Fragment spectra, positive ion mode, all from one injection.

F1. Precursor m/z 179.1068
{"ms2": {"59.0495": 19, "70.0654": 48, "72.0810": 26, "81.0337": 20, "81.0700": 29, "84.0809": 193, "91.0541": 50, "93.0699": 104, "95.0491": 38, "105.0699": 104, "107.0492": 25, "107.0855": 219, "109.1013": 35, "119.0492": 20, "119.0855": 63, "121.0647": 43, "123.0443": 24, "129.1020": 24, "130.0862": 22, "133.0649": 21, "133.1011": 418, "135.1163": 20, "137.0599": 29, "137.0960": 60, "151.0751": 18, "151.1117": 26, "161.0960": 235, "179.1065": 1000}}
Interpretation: Losses from the precursor: H2O to 161.0960, C2H2O to 137.0960, C2H4O2 to 119.0855. Low-mass fragments fit 151.1117 C10H15O+, 137.0960 C9H13O+, 137.0599 C8H9O2+, 123.0443 C7H7O2+, 121.0647 C8H9O+, 119.0855 C9H11+, 109.1013 C8H13+, 107.0855 C8H11+, 107.0492 C7H7O+, 105.0699 C8H9+, 95.0491 C6H7O+, 93.0699 C7H9+, 91.0541 C7H7+, 84.0809 C5H10N+, 81.0700 C6H9+, 72.0810 C4H10N+, 70.0654 C4H8N+. Commonly read as 84.0809 (lysine or pipecolate immonium), though other structures fit. Observed at 3.0 min.

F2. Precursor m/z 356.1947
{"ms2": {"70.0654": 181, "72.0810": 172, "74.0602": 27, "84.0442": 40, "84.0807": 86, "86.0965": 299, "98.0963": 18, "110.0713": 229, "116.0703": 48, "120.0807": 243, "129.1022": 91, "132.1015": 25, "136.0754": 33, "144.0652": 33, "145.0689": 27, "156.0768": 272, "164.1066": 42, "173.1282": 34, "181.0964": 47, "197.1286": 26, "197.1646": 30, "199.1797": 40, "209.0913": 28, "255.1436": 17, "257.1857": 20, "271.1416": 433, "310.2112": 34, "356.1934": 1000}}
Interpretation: Ion formula probably C18H27N3NaO3+. This ion alone may not settle the call. Observed at 2.9 min.
Fragment ions: 70.0654 C4H8N+; 72.0810 C4H10N+; 74.0602 C3H8NO+; 84.0442 C4H6NO+; 84.0807 C5H10N+; 86.0965 C5H12N+; 98.0963 C6H12N+; 110.0713 C5H8N3+; 116.0703 C5H10NO2+; 120.0807 C8H10N+; 129.1022 C6H13N2O+; 132.1015 C6H14NO2+; 136.0754 C8H10NO+; 144.0652 C6H10NO3+; 156.0768 C6H10N3O2+; 164.1066 C10H14NO+; 173.1282 C8H17N2O2+; 181.0964 C9H13N2O2+; 197.1286 C10H17N2O2+; 197.1646 C11H21N2O+; 199.1797 C11H23N2O+; 209.0913 C10H13N2O3+; 257.1857 C13H25N2O3+; 271.1416 C14H20N2NaO2+; 356.1934 precursor

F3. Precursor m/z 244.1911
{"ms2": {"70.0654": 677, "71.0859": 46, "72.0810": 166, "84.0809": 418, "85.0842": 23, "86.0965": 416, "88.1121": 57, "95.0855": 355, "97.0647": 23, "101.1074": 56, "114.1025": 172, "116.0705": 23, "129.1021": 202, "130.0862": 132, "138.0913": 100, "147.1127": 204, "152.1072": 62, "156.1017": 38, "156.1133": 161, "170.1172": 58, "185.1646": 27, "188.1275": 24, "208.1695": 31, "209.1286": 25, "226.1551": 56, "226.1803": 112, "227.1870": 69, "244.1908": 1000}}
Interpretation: C13H26NO3+; most likely C13H25NO3 as [M+H]+. No structure assigned. Observed at 2.6 min.
Fragment ions: 70.0654 C4H8N+; 71.0859 C5H11+; 72.0810 C4H10N+; 84.0809 C5H10N+; 86.0965 C5H12N+; 88.1121 C5H14N+; 95.0855 C7H11+; 130.0862 C6H12NO2+; 156.1017 C8H14NO2+; 170.1172 C9H16NO2+; 208.1695 C13H22NO+; 226.1803 C13H24NO2+; 244.1908 precursor

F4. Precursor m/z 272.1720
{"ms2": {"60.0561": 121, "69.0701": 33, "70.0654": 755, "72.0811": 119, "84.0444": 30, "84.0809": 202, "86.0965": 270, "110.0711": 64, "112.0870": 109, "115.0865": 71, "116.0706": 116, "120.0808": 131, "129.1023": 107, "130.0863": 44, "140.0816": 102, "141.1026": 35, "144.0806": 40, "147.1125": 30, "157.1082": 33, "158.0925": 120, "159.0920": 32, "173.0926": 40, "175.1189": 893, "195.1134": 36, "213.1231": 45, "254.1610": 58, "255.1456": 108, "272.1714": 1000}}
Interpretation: C11H22N5O3+; most likely C11H21N5O3 as [M+H]+. No structure assigned. Class: Carboxylic acids and derivatives. A better scan would help confirm this. Observed at 3.0 min.
Candidates for C11H21N5O3 [M+H]+, with the chance of each: NC(N)=NCCCC(N)C(=O)N1CCCC1C(=O)O, p=0.36; Prolylarginine, N=C(N)NCCCC(NC(=O)C1CCCN1)C(=O)O, p=0.06; none of these, p=0.58
Fragment ions: 70.0654 C4H8N+; 72.0811 C4H10N+; 84.0809 C5H10N+; 86.0965 C5H12N+; 110.0711 C5H8N3+; 112.0870 C5H10N3+; 115.0865 C5H11N2O+; 116.0706 C5H10NO2+; 120.0808 C8H10N+; 129.1023 C6H13N2O+; 130.0863 C6H12NO2+; 140.0816 C6H10N3O+; 158.0925 C6H12N3O2+; 173.0926 C7H13N2O3+; 175.1189 C6H15N4O2+; 213.1231 C10H17N2O3+; 254.1610 C11H20N5O2+; 255.1456 C11H19N4O3+; 272.1714 precursor

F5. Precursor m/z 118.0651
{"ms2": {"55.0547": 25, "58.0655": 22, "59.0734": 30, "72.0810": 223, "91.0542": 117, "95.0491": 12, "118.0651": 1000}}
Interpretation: Ion formula probably C8H8N+. Observed at 3.0 min.

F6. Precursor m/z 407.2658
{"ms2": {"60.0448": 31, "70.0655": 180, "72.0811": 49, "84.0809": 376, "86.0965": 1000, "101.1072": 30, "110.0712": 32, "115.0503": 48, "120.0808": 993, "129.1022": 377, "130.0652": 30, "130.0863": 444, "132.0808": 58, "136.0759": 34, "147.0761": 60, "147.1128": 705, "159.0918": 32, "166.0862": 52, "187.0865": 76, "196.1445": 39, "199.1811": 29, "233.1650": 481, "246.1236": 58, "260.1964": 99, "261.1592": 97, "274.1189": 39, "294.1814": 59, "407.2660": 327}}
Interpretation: Tentatively FIK, CCC(C)C(NC(=O)C(N)Cc1ccccc1)C(=O)NC(CCCCN)C(=O)O or a related isomer (C21H34N4O4, [M+H]+). Class: Polypeptides. Observed at 2.8 min.
Candidates for C21H34N4O4 [M+H]+, with the chance of each: phenylalanylleucyllysine, CC(C)CC(NC(=O)C(N)Cc1ccccc1)C(=O)NC(CCCCN)C(=O)O, p=0.19; FIK, CCC(C)C(NC(=O)C(N)Cc1ccccc1)C(=O)NC(CCCCN)C(=O)O, p=0.13; leucylphenylalanyllysine, CC(C)CC(N)C(=O)NC(Cc1ccccc1)C(=O)NC(CCCCN)C(=O)O, p=0.03; none of these, p=0.65
Fragment ions: 70.0655 C4H8N+; 72.0811 C4H10N+; 84.0809 C5H10N+; 86.0965 C5H12N+; 115.0503 C4H7N2O2+; 120.0808 C8H10N+; 129.1022 C6H13N2O+; 130.0863 C6H12NO2+; 132.0808 C9H10N+; 147.0761 C5H11N2O3+; 147.1128 C6H15N2O2+; 166.0862 C9H12NO2+; 187.0865 C11H11N2O+; 233.1650 C14H21N2O+; 246.1236 C13H16N3O2+; 260.1964 C12H26N3O3+; 261.1592 C15H21N2O2+; 294.1814 C15H24N3O3+; 407.2660 precursor

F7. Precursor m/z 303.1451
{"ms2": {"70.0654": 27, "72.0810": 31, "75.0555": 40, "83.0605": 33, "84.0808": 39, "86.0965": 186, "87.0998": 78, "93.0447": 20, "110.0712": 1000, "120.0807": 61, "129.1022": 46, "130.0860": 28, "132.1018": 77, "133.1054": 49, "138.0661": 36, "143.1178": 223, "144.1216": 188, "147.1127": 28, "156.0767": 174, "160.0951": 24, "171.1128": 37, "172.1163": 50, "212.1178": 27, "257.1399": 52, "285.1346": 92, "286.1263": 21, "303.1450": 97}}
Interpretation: Tentatively Histidinyl-Phenylalanine, NC(Cc1cnc[nH]1)C(=O)NC(Cc1ccccc1)C(=O)O or a related isomer (C15H18N4O3, [M+H]+). Class: Carboxylic acids and derivatives. Observed at 2.7 min.
Candidates for C15H18N4O3 [M+H]+, with the chance of each: Histidinyl-Phenylalanine, NC(Cc1cnc[nH]1)C(=O)NC(Cc1ccccc1)C(=O)O, p=0.17; Phe-his, NC(Cc1ccccc1)C(=O)NC(Cc1cnc[nH]1)C(=O)O, p=0.05; none of these, p=0.78
Fragment ions: 86.0965 C5H12N+; 110.0712 C5H8N3+; 120.0807 C8H10N+; 129.1022 C6H13N2O+; 132.1018 C6H14NO2+; 143.1178 C7H15N2O+; 156.0767 C6H10N3O2+; 257.1399 C14H17N4O+; 285.1346 C15H17N4O2+; 303.1450 precursor

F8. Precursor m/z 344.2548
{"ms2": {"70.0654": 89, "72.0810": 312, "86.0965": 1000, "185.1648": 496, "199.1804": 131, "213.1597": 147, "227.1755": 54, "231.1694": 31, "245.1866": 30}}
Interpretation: Tentatively Val-Leu-Ile, CCC(C)C(NC(=O)C(CC(C)C)NC(=O)C(N)C(C)C)C(=O)O or a related isomer (C17H33N3O4, [M+H]+). Class: Polypeptides. Observed at 2.8 min.
Fragment ions: 70.0654 C4H8N+; 72.0810 C4H10N+; 86.0965 C5H12N+; 185.1648 C10H21N2O+; 199.1804 C11H23N2O+; 213.1597 C11H21N2O2+; 227.1755 C12H23N2O2+

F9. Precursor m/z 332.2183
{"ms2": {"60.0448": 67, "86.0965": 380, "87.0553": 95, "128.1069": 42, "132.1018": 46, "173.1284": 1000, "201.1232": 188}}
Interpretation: Tentatively Ser-Ile-Leu, CCC(C)C(NC(=O)C(N)CO)C(=O)NC(CC(C)C)C(=O)O or a related isomer (C15H29N3O5, [M+H]+). Class: Carboxylic acids and derivatives. Observed at 2.8 min.
Candidates for C15H29N3O5 [M+H]+, with the chance of each: Ser-Ile-Ile, CCC(C)C(NC(=O)C(NC(=O)C(N)CO)C(C)CC)C(=O)O, p=0.16; Ser-Ile-Leu, CCC(C)C(NC(=O)C(N)CO)C(=O)NC(CC(C)C)C(=O)O, p=0.10; Ser-Leu-Leu, CC(C)CC(NC(=O)C(CC(C)C)NC(=O)C(N)CO)C(=O)O, p=0.04; Ser-Leu-Ile, CCC(C)C(NC(=O)C(CC(C)C)NC(=O)C(N)CO)C(=O)O, p=0.04; none of these, p=0.66
Fragment ions: 60.0448 C2H6NO+; 86.0965 C5H12N+; 87.0553 C3H7N2O+; 128.1069 C7H14NO+; 132.1018 C6H14NO2+; 173.1284 C8H17N2O2+; 201.1232 C9H17N2O3+

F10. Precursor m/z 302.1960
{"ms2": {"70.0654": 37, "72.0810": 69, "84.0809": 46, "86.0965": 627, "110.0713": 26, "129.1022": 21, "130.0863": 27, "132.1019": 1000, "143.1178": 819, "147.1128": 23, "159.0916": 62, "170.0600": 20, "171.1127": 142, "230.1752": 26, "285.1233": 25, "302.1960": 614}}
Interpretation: C15H28NO5+; most likely C15H27NO5 as [M+H]+. No structure assigned. A better scan would help confirm this. Observed at 2.8 min.
Fragment ions: 72.0810 C4H10N+; 84.0809 C5H10N+; 86.0965 C5H12N+; 132.1019 C6H14NO2+; 302.1960 precursor

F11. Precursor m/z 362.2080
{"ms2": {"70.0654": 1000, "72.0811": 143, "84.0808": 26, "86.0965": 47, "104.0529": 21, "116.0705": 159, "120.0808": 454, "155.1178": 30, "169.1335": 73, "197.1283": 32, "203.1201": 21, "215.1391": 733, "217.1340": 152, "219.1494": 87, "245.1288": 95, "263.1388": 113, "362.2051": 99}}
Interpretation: C19H28N3O4+; most likely C19H27N3O4 as [M+H]+. No structure assigned. Observed at 2.7 min.
Fragment ions: 70.0654 C4H8N+; 72.0811 C4H10N+; 86.0965 C5H12N+; 116.0705 C5H10NO2+; 120.0808 C8H10N+; 169.1335 C9H17N2O+; 215.1391 C10H19N2O3+; 217.1340 C13H17N2O+; 219.1494 C13H19N2O+; 245.1288 C14H17N2O2+; 263.1388 C14H19N2O3+; 362.2051 precursor

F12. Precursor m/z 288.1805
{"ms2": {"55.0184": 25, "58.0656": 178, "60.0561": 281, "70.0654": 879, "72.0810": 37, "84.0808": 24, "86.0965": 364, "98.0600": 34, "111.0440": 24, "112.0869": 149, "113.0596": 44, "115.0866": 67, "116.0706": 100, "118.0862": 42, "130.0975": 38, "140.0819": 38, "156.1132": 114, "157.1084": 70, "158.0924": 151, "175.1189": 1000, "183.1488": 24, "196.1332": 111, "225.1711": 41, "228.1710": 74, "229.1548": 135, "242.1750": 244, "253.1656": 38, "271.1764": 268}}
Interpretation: C14H26NO5+; most likely C14H25NO5 as [M+H]+. No structure assigned. Class: Carboxylic acids and derivatives. Observed at 2.7 min.
Fragment ions: 58.0656 C3H8N+; 70.0654 C4H8N+; 86.0965 C5H12N+; 113.0596 C6H9O2+; 116.0706 C5H10NO2+; 118.0862 C5H12NO2+; 196.1332 C11H18NO2+; 242.1750 C13H24NO3+

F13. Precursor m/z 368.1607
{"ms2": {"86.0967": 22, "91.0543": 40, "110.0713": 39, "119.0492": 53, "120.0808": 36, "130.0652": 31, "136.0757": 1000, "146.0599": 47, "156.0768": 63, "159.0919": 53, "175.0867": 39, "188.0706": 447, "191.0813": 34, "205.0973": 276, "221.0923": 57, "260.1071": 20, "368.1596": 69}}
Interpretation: [M+H]+ of C20H21N3O4; probably YW dipeptide, NC(Cc1ccc(O)cc1)C(=O)NC(Cc1c[nH]c2ccccc12)C(=O)O or a near isomer. Class: Carboxylic acids and derivatives. Observed at 2.6 min.
Candidates for C20H21N3O4 [M+H]+, with the chance of each: YW dipeptide, NC(Cc1ccc(O)cc1)C(=O)NC(Cc1c[nH]c2ccccc12)C(=O)O, p=0.74; none of these, p=0.26
Fragment ions: 119.0492 C8H7O+; 136.0757 C8H10NO+; 146.0599 C9H8NO+; 156.0768 C6H10N3O2+; 159.0919 C10H11N2+; 188.0706 C11H10NO2+; 205.0973 C11H13N2O2+; 221.0923 C11H13N2O3+; 368.1596 precursor

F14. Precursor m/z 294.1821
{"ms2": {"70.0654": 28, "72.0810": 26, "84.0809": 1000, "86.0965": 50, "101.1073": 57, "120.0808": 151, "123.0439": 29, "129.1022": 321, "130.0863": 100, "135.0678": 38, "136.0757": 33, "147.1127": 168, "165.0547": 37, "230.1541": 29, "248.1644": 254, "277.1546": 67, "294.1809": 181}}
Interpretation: Tentatively Lysylphenylalanine, NCCCCC(N)C(=O)NC(Cc1ccccc1)C(=O)O or a related isomer (C15H23N3O3, [M+H]+). Class: Carboxylic acids and derivatives. Observed at 2.9 min.
Candidates for C15H23N3O3 [M+H]+, with the chance of each: Lysylphenylalanine, NCCCCC(N)C(=O)NC(Cc1ccccc1)C(=O)O, p=0.34; phenylalanyllysine, NCCCCC(NC(=O)C(N)Cc1ccccc1)C(=O)O, p=0.06; none of these, p=0.60
Fragment ions: 84.0809 C5H10N+; 86.0965 C5H12N+; 101.1073 C5H13N2+; 120.0808 C8H10N+; 129.1022 C6H13N2O+; 130.0863 C6H12NO2+; 147.1127 C6H15N2O2+; 277.1546 C15H21N2O3+; 294.1809 precursor

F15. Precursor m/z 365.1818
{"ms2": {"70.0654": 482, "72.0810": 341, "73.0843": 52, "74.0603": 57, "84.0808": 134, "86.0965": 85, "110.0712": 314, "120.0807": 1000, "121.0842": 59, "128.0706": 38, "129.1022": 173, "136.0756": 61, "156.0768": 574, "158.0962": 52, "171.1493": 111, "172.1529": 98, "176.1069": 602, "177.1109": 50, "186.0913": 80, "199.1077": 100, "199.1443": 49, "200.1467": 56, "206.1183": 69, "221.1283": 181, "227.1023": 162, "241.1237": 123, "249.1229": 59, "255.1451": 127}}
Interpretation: Tentative formulas, best first: C17H25N4O5+ 0.42. Low-mass fragments fit 171.1493 C9H19N2O+, 158.0962 C11H12N+, 156.0768 C6H10N3O2+, 136.0756 C8H10NO+, 129.1022 C6H13N2O+, 120.0807 C8H10N+, 110.0712 C5H8N3+, 86.0965 C5H12N+, 84.0808 C5H10N+, 74.0603 C3H8NO+, 72.0810 C4H10N+, 70.0654 C4H8N+. Commonly read as 120.0807 (phenylalanine immonium), 110.0712 (histidine immonium), 70.0654 (proline immonium), though other structures fit. Observed at 2.8 min.

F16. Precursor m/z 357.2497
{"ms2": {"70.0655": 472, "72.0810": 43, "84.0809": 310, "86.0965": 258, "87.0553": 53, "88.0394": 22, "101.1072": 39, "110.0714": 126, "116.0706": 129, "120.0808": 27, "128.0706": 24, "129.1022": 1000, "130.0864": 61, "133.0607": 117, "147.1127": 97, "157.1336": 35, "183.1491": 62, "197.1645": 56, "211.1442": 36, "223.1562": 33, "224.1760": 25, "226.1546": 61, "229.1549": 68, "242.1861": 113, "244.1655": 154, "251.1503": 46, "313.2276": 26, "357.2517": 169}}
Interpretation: Tentatively Lys-Leu-Pro, CC(C)CC(NC(=O)C(N)CCCCN)C(=O)N1CCCC1C(=O)O or a related isomer (C17H32N4O4, [M+H]+). Class: Carboxylic acids and derivatives. Observed at 2.9 min.
Candidates for C17H32N4O4 [M+H]+, with the chance of each: Lys-Leu-Pro, CC(C)CC(NC(=O)C(N)CCCCN)C(=O)N1CCCC1C(=O)O, p=0.11; Lys-Ile-Pro, CCC(C)C(NC(=O)C(N)CCCCN)C(=O)N1CCCC1C(=O)O, p=0.11; none of these, p=0.78
Fragment ions: 70.0655 C4H8N+; 72.0810 C4H10N+; 84.0809 C5H10N+; 86.0965 C5H12N+; 87.0553 C3H7N2O+; 110.0714 C5H8N3+; 116.0706 C5H10NO2+; 129.1022 C6H13N2O+; 130.0864 C6H12NO2+; 133.0607 C4H9N2O3+; 147.1127 C6H15N2O2+; 183.1491 C10H19N2O+; 197.1645 C11H21N2O+; 226.1546 C11H20N3O2+; 229.1549 C11H21N2O3+; 242.1861 C12H24N3O2+; 244.1655 C11H22N3O3+; 357.2517 precursor

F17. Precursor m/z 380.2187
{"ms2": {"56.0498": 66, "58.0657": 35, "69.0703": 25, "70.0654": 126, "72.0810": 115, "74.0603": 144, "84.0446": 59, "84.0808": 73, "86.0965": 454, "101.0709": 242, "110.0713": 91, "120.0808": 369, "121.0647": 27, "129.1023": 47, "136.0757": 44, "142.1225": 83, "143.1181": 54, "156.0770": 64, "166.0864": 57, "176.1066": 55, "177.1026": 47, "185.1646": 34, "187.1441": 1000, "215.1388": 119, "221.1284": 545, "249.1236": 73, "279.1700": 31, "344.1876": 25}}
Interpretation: C19H30N3O5+; most likely C19H29N3O5 as [M+H]+. No structure assigned. Class: Polypeptides. Observed at 2.9 min.
Candidates for C19H29N3O5 [M+H]+, with the chance of each: Thr-Phe-Ile, CCC(C)C(NC(=O)C(Cc1ccccc1)NC(=O)C(N)C(C)O)C(=O)O, p=0.16; Thr-Phe-Leu, CC(C)CC(NC(=O)C(Cc1ccccc1)NC(=O)C(N)C(C)O)C(=O)O, p=0.05; none of these, p=0.79
Fragment ions: 56.0498 C3H6N+; 70.0654 C4H8N+; 72.0810 C4H10N+; 74.0603 C3H8NO+; 84.0446 C4H6NO+; 84.0808 C5H10N+; 86.0965 C5H12N+; 101.0709 C4H9N2O+; 110.0713 C5H8N3+; 120.0808 C8H10N+; 129.1023 C6H13N2O+; 136.0757 C8H10NO+; 142.1225 C8H16NO+; 143.1181 C7H15N2O+; 156.0770 C6H10N3O2+; 166.0864 C9H12NO2+; 176.1066 C11H14NO+; 177.1026 C10H13N2O+; 187.1441 C9H19N2O2+; 215.1388 C10H19N2O3+; 221.1284 C12H17N2O2+; 249.1236 C13H17N2O3+

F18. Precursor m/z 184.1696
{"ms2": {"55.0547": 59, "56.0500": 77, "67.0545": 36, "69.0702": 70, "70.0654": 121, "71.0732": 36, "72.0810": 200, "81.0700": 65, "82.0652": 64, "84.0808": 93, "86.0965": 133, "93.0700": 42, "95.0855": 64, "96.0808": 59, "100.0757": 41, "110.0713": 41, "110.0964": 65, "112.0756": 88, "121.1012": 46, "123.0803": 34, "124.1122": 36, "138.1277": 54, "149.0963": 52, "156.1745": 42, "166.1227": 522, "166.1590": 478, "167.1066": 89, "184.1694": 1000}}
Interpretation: Composition C11H22NO+; not identified further. Observed at 2.7 min.
Fragment ions: 55.0547 C4H7+; 56.0500 C3H6N+; 67.0545 C5H7+; 69.0702 C5H9+; 70.0654 C4H8N+; 72.0810 C4H10N+; 81.0700 C6H9+; 82.0652 C5H8N+; 84.0808 C5H10N+; 86.0965 C5H12N+; 93.0700 C7H9+; 95.0855 C7H11+; 96.0808 C6H10N+; 100.0757 C5H10NO+; 110.0964 C7H12N+; 112.0756 C6H10NO+; 121.1012 C9H13+; 124.1122 C8H14N+; 138.1277 C9H16N+; 156.1745 C10H22N+; 166.1590 C11H20N+; 184.1694 precursor

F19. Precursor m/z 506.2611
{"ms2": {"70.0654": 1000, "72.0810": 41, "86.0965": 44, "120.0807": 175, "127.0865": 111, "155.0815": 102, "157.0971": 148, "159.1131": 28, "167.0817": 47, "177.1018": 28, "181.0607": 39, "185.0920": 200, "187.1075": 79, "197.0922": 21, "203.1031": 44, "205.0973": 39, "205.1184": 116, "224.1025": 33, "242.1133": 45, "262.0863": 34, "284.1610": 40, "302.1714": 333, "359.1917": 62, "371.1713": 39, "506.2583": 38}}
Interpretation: Ion formula probably C24H36N5O7+. This ion alone may not settle the call. Observed at 2.7 min.
Fragment ions: 70.0654 C4H8N+; 72.0810 C4H10N+; 86.0965 C5H12N+; 120.0807 C8H10N+; 127.0865 C6H11N2O+; 155.0815 C7H11N2O2+; 157.0971 C7H13N2O2+; 167.0817 C8H11N2O2+; 185.0920 C8H13N2O3+; 187.1075 C8H15N2O3+; 203.1031 C8H15N2O4+; 205.1184 C8H17N2O4+; 242.1133 C10H16N3O4+; 284.1610 C13H22N3O4+; 302.1714 C13H24N3O5+; 359.1917 C15H27N4O6+; 506.2583 precursor

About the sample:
Source given for the study: environmental samples
Instrument: Q Exactive
Run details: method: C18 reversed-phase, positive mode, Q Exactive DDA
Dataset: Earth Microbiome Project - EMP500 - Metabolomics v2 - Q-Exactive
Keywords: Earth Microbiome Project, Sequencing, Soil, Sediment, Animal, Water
